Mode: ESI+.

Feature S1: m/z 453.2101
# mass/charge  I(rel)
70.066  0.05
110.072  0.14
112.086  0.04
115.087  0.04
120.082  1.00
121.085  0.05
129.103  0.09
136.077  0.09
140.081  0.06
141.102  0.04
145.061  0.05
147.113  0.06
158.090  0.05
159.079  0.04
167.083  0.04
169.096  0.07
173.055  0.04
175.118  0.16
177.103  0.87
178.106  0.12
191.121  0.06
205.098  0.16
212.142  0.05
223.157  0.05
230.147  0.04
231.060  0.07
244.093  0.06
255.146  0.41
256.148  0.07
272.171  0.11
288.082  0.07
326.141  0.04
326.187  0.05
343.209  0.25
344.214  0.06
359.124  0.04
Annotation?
By mass alone: 147.113 C6H15N2O2+, 145.061 C5H9N2O3+, 110.072 C5H8N3+. No confident formula. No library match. It comes off at 2.4 min.

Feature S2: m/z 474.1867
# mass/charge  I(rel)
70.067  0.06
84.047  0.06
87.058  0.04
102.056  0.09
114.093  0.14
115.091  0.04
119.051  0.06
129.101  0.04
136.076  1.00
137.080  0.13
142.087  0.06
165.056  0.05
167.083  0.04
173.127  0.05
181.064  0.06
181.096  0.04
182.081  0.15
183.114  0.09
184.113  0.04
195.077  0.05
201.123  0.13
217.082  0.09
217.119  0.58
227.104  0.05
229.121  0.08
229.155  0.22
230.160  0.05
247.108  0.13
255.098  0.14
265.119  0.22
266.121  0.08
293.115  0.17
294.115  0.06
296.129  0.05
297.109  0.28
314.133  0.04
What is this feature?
Tentatively Tyr-Glu-Tyr, NC(Cc1ccc(O)cc1)C(=O)NC(CCC(=O)O)C(=O)NC(Cc1ccc(O)cc1)C(=O)O or a related isomer (C23H27N3O8, [M+H]+). It comes off at 2.3 min.
Chance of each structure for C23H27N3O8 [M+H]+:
Tyr-Glu-Tyr, NC(Cc1ccc(O)cc1)C(=O)NC(CCC(=O)O)C(=O)NC(Cc1ccc(O)cc1)C(=O)O: 0.67
Glu-Tyr-Tyr, NC(CCC(=O)O)C(=O)NC(Cc1ccc(O)cc1)C(=O)NC(Cc1ccc(O)cc1)C(=O)O: 0.05
other: 0.28
Annotated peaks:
297.109 C13H17N2O6+ (C10H11NO2 lost)
296.129 C18H18NO3+ (C5H10N2O5 lost)
294.115 C18H16NO3+ (C5H12N2O5 lost)
293.115 C14H17N2O5+ (C9H11NO3 lost)
265.119 C13H17N2O4+
255.098 C11H15N2O5+
247.108 C13H15N2O3+
229.155 C11H21N2O3+
227.104 C10H15N2O4+
217.119 C9H17N2O4+
217.082 C8H13N2O5+
201.123 C9H17N2O3+
195.077 C9H11N2O3+
183.114 C9H15N2O2+
167.083 C8H11N2O2+
165.056 C9H9O3+
142.087 C7H12NO2+
114.093 C6H12NO+
102.056 C4H8NO2+

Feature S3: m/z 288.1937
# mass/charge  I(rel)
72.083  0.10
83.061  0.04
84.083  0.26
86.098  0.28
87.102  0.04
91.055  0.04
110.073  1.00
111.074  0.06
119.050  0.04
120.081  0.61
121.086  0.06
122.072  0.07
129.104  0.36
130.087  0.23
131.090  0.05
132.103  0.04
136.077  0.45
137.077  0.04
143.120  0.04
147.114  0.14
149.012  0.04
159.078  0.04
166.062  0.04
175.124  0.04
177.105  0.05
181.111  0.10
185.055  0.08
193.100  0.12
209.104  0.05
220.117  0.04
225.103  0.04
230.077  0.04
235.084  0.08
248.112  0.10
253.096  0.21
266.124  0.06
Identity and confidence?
Tentative composition C13H26N3O4+. This scan alone may not settle the call. It comes off at 2.3 min.
Chance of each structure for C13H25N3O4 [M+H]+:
Gly-Val-Ile, CCC(C)C(NC(=O)C(NC(=O)CN)C(C)C)C(=O)O: 0.07
Gly-Val-Leu, CC(C)CC(NC(=O)C(NC(=O)CN)C(C)C)C(=O)O: 0.05
other: 0.88
Annotated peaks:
181.111 C10H15NO2+•
175.124 C11H15N2+ (C2H11NO4 lost)
147.114 C6H15N2O2+ (C7H11NO2 lost)
130.087 C6H12NO2+ (C7H14N2O2 lost)
122.072 C6H8N3+ (C7H18O4 lost)
86.098 C5H12N+

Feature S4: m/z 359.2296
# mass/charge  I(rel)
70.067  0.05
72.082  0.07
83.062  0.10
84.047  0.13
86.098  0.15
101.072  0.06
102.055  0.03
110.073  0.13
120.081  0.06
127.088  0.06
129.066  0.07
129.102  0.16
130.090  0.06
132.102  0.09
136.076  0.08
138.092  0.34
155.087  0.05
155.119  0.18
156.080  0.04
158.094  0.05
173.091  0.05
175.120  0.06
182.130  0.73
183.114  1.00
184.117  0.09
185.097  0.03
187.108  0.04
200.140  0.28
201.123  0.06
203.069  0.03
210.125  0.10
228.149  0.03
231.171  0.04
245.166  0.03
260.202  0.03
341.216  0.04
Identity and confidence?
Tentatively Gln-Val-Leu, CC(C)CC(NC(=O)C(NC(=O)C(N)CCC(N)=O)C(C)C)C(=O)O or a related isomer (C16H30N4O5, [M+H]+). It comes off at 2.3 min.
Chance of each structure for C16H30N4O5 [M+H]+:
Gln-Val-Leu, CC(C)CC(NC(=O)C(NC(=O)C(N)CCC(N)=O)C(C)C)C(=O)O: 0.37
Gln-Val-Ile, CCC(C)C(NC(=O)C(NC(=O)C(N)CCC(N)=O)C(C)C)C(=O)O: 0.11
other: 0.52
Annotated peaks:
210.125 C10H16N3O2+ (C6H15NO3 lost)
200.140 C9H18N3O2+ (C7H13NO3 lost)
183.114 C9H15N2O2+ (C7H16N2O3 lost)
182.130 C9H16N3O+ (C7H15NO4 lost)
175.120 C6H15N4O2+ (C10H16O3 lost)
158.094 C6H12N3O2+
155.119 C8H15N2O+
155.087 C12H11+
138.092 C8H12NO+
132.102 C6H14NO2+
129.066 C5H9N2O2+
101.072 C4H9N2O+
72.082 C4H10N+

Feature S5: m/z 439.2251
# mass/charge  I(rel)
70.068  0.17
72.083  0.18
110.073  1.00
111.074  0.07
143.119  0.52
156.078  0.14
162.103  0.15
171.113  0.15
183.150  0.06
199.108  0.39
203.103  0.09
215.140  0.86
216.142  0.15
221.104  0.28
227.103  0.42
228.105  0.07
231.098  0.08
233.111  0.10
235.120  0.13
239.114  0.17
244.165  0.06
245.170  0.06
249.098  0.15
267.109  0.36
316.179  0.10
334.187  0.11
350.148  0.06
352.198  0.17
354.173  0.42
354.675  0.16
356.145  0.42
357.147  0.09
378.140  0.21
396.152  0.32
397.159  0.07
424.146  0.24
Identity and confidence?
By mass alone: 162.103 C9H12N3+, 143.119 C7H15N2O+. No confident formula. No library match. It comes off at 2.3 min.

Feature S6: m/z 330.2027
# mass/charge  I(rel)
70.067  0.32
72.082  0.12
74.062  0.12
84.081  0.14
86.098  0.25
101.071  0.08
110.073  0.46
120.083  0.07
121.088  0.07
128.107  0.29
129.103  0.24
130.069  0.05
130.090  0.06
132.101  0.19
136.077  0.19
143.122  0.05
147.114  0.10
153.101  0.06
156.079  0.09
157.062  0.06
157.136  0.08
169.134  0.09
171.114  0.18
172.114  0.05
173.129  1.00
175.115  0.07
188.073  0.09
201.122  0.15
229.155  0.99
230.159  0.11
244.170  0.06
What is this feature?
Tentative composition C15H28N3O5+. It comes off at 2.3 min.
Annotated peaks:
229.155 C11H21N2O3+ (C4H7NO2 lost)
173.129 C8H17N2O2+ (C7H11NO3 lost)
171.114 C8H15N2O2+ (C7H13NO3 lost)
169.134 C9H17N2O+ (C6H11NO4 lost)
157.062 C6H9N2O3+ (C9H19NO2 lost)
147.114 C6H15N2O2+ (C9H13NO3 lost)
128.107 C7H14NO+
101.071 C4H9N2O+
86.098 C5H12N+
84.081 C5H10N+

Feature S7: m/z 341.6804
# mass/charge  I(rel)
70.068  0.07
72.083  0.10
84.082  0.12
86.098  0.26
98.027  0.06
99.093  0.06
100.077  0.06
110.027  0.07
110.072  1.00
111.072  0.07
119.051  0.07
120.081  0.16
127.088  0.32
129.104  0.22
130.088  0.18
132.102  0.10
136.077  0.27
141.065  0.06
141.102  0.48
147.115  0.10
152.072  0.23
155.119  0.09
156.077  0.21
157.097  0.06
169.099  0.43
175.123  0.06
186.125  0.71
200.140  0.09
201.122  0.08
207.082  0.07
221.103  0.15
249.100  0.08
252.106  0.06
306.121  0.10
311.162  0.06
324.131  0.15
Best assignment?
By mass alone: 130.088 C6H12NO2+, 84.082 C5H10N+. No confident formula. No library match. It comes off at 2.4 min.

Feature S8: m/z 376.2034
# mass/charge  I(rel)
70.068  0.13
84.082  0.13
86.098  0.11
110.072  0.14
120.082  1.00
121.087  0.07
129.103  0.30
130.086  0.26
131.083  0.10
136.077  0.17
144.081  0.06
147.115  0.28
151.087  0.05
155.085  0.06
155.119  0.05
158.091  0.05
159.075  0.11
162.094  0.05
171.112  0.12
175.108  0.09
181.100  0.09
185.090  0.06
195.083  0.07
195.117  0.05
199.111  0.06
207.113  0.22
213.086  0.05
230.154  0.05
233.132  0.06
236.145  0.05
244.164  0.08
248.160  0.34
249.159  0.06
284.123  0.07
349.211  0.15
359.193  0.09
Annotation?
By mass alone: 155.085 C12H11+, 144.081 C10H10N+, 84.082 C5H10N+. No confident formula. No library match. It comes off at 2.4 min.

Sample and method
Source: Mus musculus
Acquired on: impact
Study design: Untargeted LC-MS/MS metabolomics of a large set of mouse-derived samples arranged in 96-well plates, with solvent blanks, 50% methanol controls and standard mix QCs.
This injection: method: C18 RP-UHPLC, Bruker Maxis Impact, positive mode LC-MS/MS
